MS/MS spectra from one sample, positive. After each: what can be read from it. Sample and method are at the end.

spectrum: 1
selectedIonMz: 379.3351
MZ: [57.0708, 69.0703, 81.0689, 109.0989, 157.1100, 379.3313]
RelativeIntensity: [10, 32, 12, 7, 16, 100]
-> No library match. No formula scored well. Low-mass fragments fit 69.0703 C5H9+, 57.0708 C4H9+. RT = 10.4 min

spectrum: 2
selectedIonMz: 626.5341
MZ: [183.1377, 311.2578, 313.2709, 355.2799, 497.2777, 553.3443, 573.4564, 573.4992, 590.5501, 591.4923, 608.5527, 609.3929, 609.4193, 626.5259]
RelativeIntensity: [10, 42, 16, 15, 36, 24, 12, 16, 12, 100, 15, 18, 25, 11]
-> Tentative composition C37H72NO6+. RT = 10.4 min

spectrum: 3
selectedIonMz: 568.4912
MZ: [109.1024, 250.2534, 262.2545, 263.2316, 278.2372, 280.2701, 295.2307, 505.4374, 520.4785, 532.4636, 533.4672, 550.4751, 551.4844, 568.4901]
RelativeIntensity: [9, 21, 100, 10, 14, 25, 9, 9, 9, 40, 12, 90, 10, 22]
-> Composition C34H66NO5+; not identified further. This scan alone may not settle the call. RT = 10.4 min

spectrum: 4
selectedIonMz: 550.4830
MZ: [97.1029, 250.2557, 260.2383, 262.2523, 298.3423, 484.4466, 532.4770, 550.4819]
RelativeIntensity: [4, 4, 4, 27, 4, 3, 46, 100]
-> Likely the lipid Cer 34:3;O3 (C34H63NO4, [M+H]+). RT = 10.4 min.
Peak formulas, by exact mass: 550.4819: C34H64NO4+ precursor; 532.4770: C34H62NO3+; 262.2523: C18H32N+; 260.2383: C18H30N+

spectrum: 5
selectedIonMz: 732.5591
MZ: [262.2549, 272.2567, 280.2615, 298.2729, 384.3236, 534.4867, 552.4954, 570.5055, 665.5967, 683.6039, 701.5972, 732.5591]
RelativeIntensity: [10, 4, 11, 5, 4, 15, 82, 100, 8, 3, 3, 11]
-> Tentatively the lipid HexCer 34:1;O4 (C40H77NO10, [M+H]+). RT = 10.4 min.
Peak formulas, by exact mass: 732.5591: C40H78NO10+ precursor; 570.5055: C34H68NO5+; 552.4954: C34H66NO4+; 534.4867: C34H64NO3+; 298.2729: C18H36NO2+; 262.2549: C18H32N+

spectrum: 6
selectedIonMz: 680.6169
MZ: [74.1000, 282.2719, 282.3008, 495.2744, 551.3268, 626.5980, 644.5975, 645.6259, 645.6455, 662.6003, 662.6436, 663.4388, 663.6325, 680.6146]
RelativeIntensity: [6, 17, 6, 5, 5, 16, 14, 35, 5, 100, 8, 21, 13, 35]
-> Composition C42H82NO5+; not identified further. RT = 10.4 min

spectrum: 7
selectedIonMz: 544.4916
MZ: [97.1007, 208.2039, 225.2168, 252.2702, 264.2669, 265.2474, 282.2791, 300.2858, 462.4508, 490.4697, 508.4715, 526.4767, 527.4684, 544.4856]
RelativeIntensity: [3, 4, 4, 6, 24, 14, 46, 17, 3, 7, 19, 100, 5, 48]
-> Tentative composition C32H66NO5+. Another ion of the same compound would help confirm this. RT = 10.4 min

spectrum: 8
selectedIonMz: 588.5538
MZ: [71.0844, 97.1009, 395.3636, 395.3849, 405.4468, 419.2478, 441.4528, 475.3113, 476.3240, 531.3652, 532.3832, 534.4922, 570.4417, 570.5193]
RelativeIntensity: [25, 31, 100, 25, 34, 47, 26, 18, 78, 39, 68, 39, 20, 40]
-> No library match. No formula scored well. Low-mass fragments fit 97.1009 C7H13+, 71.0844 C5H11+. RT = 10.4 min

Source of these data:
Source given for the study: unidentified soil organisms
Acquired on: TripleTOF 5600
Material: soil
Method: positive mode, TripleTOF 5600
Title: Nitrogen deposition soil samples
